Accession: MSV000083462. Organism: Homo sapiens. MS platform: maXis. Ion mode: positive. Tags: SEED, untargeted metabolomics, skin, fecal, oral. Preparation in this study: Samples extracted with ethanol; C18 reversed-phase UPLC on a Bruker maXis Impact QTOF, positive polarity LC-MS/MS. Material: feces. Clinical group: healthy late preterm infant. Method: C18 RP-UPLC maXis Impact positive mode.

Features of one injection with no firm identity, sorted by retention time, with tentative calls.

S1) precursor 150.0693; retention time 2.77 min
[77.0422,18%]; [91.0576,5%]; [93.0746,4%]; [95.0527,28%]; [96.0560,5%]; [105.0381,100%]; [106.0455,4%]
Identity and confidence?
Formula candidates: C4H12N3OS+ 0.29.

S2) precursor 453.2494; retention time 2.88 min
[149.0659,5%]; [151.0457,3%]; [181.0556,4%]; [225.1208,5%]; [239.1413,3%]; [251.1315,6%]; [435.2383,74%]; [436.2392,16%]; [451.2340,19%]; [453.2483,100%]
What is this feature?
Precursor loses H2O to 435.2383. Formula candidates: C26H31F2N4O+ 0.86. The first would be C26H30F2N4O as [M+H]+. Assuming C26H31F2N4O+: fragments: 435.2383 C26H29F2N4+, 239.1413 C17H19O+, 225.1208 C12H15F2N2+, 181.0556 C9H7F2N2+.

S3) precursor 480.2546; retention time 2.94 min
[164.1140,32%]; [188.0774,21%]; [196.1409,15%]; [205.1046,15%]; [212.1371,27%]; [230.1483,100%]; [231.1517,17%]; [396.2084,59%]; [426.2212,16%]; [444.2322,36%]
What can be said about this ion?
Precursor loses 2 H2O to 444.2322, 3 H2O to 426.2212.

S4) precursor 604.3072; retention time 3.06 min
[120.0861,18%] C5H14NS+; [230.1280,17%] C13H16N3O+; [279.1827,20%]; [357.1977,100%]; [358.2003,24%]; [369.1988,12%]; [387.2094,23%]; [405.2217,24%]; [423.2326,16%]; [443.2531,22%]
Best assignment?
Ion formula probably C26H46N5O9S+. Another ion of the same compound would help confirm this. Confidence 0.70.

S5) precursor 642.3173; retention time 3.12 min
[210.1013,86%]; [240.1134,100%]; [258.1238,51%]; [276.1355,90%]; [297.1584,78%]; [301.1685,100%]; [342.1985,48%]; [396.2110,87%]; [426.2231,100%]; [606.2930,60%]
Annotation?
Precursor loses 2 H2O to 606.2930.

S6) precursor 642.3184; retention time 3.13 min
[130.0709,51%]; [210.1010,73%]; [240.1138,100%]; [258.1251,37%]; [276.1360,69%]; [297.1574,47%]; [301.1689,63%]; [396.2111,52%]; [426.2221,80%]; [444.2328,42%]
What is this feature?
Formula candidates: C37H44N3O7+ 0.14.

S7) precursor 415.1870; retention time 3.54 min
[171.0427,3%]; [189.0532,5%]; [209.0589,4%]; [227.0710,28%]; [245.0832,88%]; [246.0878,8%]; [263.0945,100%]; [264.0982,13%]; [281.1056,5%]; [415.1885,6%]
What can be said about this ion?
Formula candidates: C22H27N2O6+ 0.26.

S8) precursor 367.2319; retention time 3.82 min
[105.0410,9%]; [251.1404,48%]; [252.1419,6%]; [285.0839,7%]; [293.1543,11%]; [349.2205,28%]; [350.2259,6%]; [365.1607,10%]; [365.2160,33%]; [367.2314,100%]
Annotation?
Precursor loses H2O to 349.2205. Formula candidates: C18H31N4O4+ 0.10.
